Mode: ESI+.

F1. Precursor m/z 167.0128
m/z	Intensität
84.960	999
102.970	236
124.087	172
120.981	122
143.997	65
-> Likely inorganic or metal-containing ion. Retention 113 s.

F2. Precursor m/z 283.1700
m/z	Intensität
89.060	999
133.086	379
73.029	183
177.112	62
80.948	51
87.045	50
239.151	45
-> By mass alone: 89.060 C4H9O2+, 73.029 C3H5O2+. Often a marker: 89.060 (polyethylene glycol unit); isomers are possible. Retention 113 s.

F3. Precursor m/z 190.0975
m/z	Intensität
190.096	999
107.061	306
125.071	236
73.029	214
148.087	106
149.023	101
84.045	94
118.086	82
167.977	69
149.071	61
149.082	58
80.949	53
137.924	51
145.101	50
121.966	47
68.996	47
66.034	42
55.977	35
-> Neutral losses: C2H2O to 148.087. By mass alone: 145.101 C11H13+, 107.061 C6H7N2+, 84.045 C4H6NO+, 66.034 C4H4N+. Often a marker: 84.045 (glutamate or glutamine fragment); isomers are possible. Retention 116 s.

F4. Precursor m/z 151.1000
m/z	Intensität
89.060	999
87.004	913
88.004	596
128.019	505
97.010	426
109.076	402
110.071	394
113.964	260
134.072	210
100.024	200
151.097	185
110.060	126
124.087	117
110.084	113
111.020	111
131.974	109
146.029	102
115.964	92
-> By mass alone: 109.076 C6H9N2+. Retention 116 s.

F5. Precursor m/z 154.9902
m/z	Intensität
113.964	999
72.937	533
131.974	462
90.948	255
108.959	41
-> Likely inorganic or metal-containing ion. Retention 116 s.

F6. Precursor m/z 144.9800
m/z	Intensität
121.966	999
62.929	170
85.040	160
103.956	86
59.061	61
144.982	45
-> Unknown. Retention 118 s.

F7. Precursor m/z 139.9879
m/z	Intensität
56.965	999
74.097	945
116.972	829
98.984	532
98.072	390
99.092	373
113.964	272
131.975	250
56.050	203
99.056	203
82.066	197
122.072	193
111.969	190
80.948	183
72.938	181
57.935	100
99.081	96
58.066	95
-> Likely inorganic or metal-containing ion. Retention 118 s.

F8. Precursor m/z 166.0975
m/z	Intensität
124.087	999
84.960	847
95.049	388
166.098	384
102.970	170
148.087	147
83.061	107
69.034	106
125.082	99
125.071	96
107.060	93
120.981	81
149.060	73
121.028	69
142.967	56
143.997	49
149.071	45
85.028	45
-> Best ion formula, uncertain: C8H12N3O+. Retention 121 s.
Structure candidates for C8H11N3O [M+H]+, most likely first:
  N-(4,6-dimethylpyrimidin-2-yl)acetamide, CC(=O)Nc1nc(C)cc(C)n1, p=0.04
  1-(4,6-dimethyl-1,3,5-triazin-2-yl)propan-2-one, CC(=O)Cc1nc(C)nc(C)n1, p=0.03
  N-(2,6-dimethylpyrimidin-4-yl)acetamide, CC(=O)Nc1cc(C)nc(C)n1 (in silico), p=0.03
  something else, p=0.90
Annotated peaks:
  166.098 C8H12N3O+ precursor
  149.071 C8H9N2O+
  148.087 C8H10N3+
  125.071 C6H9N2O+
  124.087 C6H10N3+
  107.060 C6H7N2+
  95.049 C6H7O+
  83.061 C4H7N2+
  69.034 C4H5O+

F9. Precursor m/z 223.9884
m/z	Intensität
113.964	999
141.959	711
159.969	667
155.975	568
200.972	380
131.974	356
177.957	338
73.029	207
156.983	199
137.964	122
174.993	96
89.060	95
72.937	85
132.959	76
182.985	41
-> Likely inorganic or metal-containing ion. Retention 122 s.

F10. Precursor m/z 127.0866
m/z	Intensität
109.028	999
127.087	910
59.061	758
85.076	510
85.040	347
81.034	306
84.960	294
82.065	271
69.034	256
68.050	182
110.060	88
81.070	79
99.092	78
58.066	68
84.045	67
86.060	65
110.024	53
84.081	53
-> Ion C6H11N2O+, likely [M+H]+ of C6H10N2O; structure open. Retention 125 s.
Structure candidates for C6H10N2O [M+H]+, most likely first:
  2,4-dimethyl-4,5-dihydro-1H-pyrimidin-6-one, CC1=NC(C)CC(=O)N1, p=0.32
  2,5-dimethyl-4,5-dihydro-1H-pyrimidin-6-one, CC1=NCC(C)C(=O)N1, p=0.12
  2-methyl-1,4,5,6-tetrahydro-1,3-diazepin-7-one, CC1=NCCCC(=O)N1, p=0.05
  something else, p=0.51
Annotated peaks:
  127.087 C6H11N2O+ precursor
  110.060 C6H8NO+
  99.092 C5H11N2+
  86.060 C4H8NO+
  85.076 C4H9N2+
  85.040 C3H5N2O+
  84.081 C5H10N+
  84.045 C4H6NO+
  82.065 C5H8N+
  81.034 C5H5O+
  69.034 C4H5O+
  68.050 C4H6N+
  59.061 C2H7N2+
  58.066 C3H8N+

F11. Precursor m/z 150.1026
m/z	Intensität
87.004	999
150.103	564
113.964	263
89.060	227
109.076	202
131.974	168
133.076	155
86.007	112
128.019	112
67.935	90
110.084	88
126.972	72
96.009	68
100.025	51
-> Best ion formula, uncertain: C8H12N3+. The call may need more than this one scan. Much of the strong signal is not assigned to this ion. Retention 125 s.

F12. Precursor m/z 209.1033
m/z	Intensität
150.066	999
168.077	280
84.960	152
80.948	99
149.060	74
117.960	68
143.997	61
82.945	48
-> Best ion formula, uncertain: C9H13N4O2+. Another ion of the same compound would help confirm this. Retention 126 s.
Annotated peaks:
  168.077 C7H10N3O2+
  150.066 C7H8N3O+

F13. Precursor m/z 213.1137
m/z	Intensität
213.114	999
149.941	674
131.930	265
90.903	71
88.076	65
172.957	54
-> Likely inorganic or metal-containing ion. Retention 127 s.

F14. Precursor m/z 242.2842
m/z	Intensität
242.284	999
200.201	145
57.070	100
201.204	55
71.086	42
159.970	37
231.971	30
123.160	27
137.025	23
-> Ion formula C16H36N+; adduct and structure open. Retention 127 s.

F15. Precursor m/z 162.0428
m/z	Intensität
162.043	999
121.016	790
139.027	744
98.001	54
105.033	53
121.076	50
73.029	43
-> Reads as calcium adduct ion (CaC2H10N4O2+). Retention 132 s.

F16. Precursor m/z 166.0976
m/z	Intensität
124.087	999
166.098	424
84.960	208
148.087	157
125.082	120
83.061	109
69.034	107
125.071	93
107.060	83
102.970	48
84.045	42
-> Ion C8H12N3O+, likely [M+H]+ of C8H11N3O; structure open. Retention 133 s.
Structure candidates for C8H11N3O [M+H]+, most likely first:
  N-(2,4-diaminophenyl)acetamide, CC(=O)Nc1ccc(N)cc1N, p=0.08
  CC(=O)Nc1cnc(C)nc1C (in silico), p=0.05
  N-(2,5-dimethylpyrimidin-4-yl)acetamide, CC(=O)Nc1nc(C)ncc1C (in silico), p=0.03
  something else, p=0.84
Annotated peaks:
  166.098 C8H12N3O+ precursor
  148.087 C8H10N3+
  125.071 C6H9N2O+
  124.087 C6H10N3+
  107.060 C6H7N2+
  84.045 C4H6NO+
  83.061 C4H7N2+
  69.034 C4H5O+

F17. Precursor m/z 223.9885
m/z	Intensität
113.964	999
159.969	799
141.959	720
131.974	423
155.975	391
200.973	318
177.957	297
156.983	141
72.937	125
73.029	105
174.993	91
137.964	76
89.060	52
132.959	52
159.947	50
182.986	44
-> Likely inorganic or metal-containing ion. Retention 133 s.

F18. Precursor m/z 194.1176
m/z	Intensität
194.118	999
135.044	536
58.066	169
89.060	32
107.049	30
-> [M]+ of C11H16NO2; best candidate, uncertain: (4-carboxyphenyl)methyl-trimethylazanium, C[N+](C)(C)Cc1ccc(C(=O)O)cc1. Retention 134 s.
Structure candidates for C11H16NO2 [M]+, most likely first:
  (4-carboxyphenyl)methyl-trimethylazanium, C[N+](C)(C)Cc1ccc(C(=O)O)cc1, p=0.58
  (3-carboxyphenyl)methyl-trimethylazanium, C[N+](C)(C)Cc1cccc(C(=O)O)c1, p=0.06
  something else, p=0.36
Annotated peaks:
  194.118 C11H16NO2+ precursor
  135.044 C8H7O2+
  107.049 C7H7O+
  58.066 C3H8N+

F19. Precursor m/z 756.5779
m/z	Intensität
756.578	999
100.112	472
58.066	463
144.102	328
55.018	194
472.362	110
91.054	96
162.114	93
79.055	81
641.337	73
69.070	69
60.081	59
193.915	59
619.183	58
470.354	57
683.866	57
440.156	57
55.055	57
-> Best ion formula, uncertain: C46H78NO7+. Retention 134 s.
Annotated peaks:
  756.578 C46H78NO7+ precursor
  472.362 C26H50NO6+
  144.102 C7H14NO2+
  100.112 C6H14N+
  91.054 C7H7+
  79.055 C6H7+
  69.070 C5H9+
  60.081 C3H10N+
  58.066 C3H8N+
  55.055 C4H7+
  55.018 C3H3O+

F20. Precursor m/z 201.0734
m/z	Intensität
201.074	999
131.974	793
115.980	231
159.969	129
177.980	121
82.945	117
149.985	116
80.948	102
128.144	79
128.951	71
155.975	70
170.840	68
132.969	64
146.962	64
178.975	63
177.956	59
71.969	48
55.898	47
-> Likely inorganic or metal-containing ion. Retention 134 s.

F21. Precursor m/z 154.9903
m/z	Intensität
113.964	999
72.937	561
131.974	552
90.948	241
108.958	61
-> Likely inorganic or metal-containing ion. Retention 135 s.

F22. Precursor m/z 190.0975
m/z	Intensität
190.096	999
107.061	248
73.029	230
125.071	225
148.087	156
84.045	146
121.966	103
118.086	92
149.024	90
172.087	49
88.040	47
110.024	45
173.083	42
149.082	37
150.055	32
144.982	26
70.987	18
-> Ion C10H12N3O+, likely [M+H]+ of C10H11N3O; structure open. Retention 138 s.
Structure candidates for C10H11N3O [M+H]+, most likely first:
  Cc1cc(C)n2c(=O)cc(C)nc2n1 (in silico), p=0.12
  something else, p=0.88
Annotated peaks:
  190.096 C10H12N3O+ precursor
  172.087 C10H10N3+
  148.087 C8H10N3+
  125.071 C6H9N2O+
  107.061 C6H7N2+
  84.045 C4H6NO+

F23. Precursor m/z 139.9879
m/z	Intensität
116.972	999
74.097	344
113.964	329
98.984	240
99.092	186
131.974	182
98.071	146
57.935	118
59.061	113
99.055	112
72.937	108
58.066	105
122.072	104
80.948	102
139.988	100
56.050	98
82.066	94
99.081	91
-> Likely inorganic or metal-containing ion. This scan alone may not settle the call. Retention 139 s.

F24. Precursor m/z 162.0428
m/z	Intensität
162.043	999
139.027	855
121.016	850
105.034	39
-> Reads as calcium adduct ion (CaC2H10N4O2+). Retention 143 s.

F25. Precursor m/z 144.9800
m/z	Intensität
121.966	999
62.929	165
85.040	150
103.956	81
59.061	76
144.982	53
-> Not annotated. Retention 145 s.

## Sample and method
Instrument: Q Exactive
Sample: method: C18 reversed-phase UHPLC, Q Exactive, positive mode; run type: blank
Dataset: EMP 500 Metabolomics
Tags: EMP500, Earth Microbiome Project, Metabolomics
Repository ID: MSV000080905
